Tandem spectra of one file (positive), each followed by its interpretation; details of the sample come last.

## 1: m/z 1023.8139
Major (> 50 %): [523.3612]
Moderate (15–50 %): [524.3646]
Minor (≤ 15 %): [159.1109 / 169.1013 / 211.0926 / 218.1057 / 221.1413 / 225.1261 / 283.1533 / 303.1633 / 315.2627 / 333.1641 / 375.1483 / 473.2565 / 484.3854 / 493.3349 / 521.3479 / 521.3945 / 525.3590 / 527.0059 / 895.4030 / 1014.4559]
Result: Tentative composition C58H112NaO12+. Another ion of the same compound would help confirm this. Some main peaks are unassigned, so the spectrum may be mixed. Eluted at 7.8 min.

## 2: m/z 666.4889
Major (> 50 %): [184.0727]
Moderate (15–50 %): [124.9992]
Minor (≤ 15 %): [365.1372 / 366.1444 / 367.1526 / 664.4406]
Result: A weak lead: LPC 30:4, C38H70NO7P, [M+H-H2O]+. This scan alone may not settle the call. Eluted at 6.4 min.
Peak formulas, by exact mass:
- 124.9992: C2H6O4P+

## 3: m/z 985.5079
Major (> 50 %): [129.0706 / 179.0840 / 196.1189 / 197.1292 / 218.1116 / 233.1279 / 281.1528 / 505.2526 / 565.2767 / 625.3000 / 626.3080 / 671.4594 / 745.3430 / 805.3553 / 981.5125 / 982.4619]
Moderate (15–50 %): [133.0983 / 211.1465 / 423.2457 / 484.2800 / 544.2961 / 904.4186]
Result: Tentative composition C51H78NaO17+. Another ion of the same compound would help confirm this. Eluted at 5.9 min.
Peak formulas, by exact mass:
- 129.0706: C10H9+

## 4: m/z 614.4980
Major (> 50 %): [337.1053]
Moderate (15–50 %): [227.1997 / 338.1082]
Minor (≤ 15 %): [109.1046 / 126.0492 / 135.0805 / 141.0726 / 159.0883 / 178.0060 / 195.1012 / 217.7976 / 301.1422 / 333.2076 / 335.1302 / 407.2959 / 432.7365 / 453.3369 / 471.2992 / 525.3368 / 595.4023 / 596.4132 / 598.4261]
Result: Tentative composition C35H68NO7+. Eluted at 6.3 min.

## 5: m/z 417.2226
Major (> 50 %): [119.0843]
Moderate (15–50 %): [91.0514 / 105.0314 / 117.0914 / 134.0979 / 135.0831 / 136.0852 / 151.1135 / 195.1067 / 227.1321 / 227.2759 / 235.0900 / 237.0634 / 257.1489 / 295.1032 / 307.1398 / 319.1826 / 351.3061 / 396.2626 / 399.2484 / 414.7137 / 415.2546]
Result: Tentative composition C22H34NaO6+. This scan alone may not settle the call. Eluted at 5.3 min.

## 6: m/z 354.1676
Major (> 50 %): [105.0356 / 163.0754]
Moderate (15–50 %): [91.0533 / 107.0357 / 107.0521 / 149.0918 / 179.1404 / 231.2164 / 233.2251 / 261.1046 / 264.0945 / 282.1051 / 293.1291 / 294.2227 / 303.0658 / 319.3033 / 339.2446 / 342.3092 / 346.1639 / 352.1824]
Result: Tentative composition C21H24NO4+. This scan alone may not settle the call. Eluted at 6.1 min.

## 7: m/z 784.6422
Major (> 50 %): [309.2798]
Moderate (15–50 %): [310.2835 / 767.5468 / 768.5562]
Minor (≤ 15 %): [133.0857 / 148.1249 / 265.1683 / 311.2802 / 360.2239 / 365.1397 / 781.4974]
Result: Tentative composition C49H86NO6+. Eluted at 7.7 min.
Peak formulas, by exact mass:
- 309.2798: C20H37O2+

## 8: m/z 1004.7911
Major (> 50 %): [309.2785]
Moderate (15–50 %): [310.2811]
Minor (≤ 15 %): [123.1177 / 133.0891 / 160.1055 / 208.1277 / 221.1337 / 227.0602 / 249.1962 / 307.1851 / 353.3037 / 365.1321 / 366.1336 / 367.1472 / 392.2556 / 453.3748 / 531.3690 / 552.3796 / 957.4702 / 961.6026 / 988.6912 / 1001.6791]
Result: Tentative composition C61H107NNaO8+. Another ion of the same compound would help confirm this. Eluted at 7.5 min.
Peak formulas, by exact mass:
- 123.1177: C9H15+
- 208.1277: C10H19NNaO2+
- 221.1337: C17H17+
- 309.2785: C20H37O2+
- 366.1336: C21H20NO5+

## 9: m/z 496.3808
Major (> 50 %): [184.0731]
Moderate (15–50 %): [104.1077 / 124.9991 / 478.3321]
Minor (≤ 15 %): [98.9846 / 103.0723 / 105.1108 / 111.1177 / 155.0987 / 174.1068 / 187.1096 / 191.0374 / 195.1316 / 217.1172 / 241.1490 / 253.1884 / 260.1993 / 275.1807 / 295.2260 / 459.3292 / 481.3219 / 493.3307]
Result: Tentative composition C25H55NO6P+. Eluted at 5.8 min.
Peak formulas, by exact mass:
- 98.9846: H4O4P+
- 104.1077: C5H14NO+
- 111.1177: C8H15+
- 124.9991: C2H6O4P+
- 187.1096: C13H15O+
- 253.1884: C12H30O3P+
- 260.1993: C17H26NO+
Structure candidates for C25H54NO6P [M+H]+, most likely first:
- 1-O-hexadecyl-2-C-methyl-3-phosphatidylcholine, CCCCCCCCCCCCCCCCOCC(C)(O)COP(=O)([O-])OCC[N+](C)(C)C 0.13
- other 0.87

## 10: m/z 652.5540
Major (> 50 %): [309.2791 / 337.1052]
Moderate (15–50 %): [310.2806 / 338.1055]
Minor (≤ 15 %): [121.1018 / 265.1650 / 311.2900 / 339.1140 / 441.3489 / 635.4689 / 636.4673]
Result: Tentative composition C39H74NO6+. Eluted at 7.7 min.

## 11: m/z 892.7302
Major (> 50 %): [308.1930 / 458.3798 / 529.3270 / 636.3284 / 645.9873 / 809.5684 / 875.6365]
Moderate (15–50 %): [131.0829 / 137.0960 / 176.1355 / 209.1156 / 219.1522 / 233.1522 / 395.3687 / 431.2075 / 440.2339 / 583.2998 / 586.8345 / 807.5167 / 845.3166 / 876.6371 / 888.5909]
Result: Tentative composition C57H98NO6+. This scan alone may not settle the call. Eluted at 7.2 min.

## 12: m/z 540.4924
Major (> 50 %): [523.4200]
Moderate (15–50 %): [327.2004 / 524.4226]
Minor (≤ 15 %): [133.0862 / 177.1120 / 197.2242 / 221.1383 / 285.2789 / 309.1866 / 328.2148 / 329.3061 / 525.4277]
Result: Tentative composition C33H66NO4+. Some main peaks are unassigned, so the spectrum may be mixed. Eluted at 7.3 min.

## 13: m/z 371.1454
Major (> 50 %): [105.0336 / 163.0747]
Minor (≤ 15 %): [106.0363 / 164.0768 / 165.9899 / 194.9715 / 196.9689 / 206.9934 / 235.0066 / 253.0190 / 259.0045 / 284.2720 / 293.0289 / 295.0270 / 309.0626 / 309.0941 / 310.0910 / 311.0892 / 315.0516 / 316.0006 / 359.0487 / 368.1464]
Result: Tentative composition C21H23O6+. This scan alone may not settle the call. Eluted at 6.1 min.
Peak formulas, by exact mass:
- 105.0336: C7H5O+
- 163.0747: C10H11O2+
- 311.0892: C18H15O5+

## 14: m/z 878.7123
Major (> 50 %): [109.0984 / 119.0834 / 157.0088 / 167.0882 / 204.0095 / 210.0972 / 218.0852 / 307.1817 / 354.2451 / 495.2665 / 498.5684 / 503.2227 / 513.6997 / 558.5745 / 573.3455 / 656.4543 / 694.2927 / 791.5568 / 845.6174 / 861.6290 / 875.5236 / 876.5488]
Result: Tentative composition C56H96NO6+. This scan alone may not settle the call. Eluted at 6.5 min.

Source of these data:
Species: Homo sapiens
Mass spectrometer: maXis
Sample metadata: material: skin swab
Project: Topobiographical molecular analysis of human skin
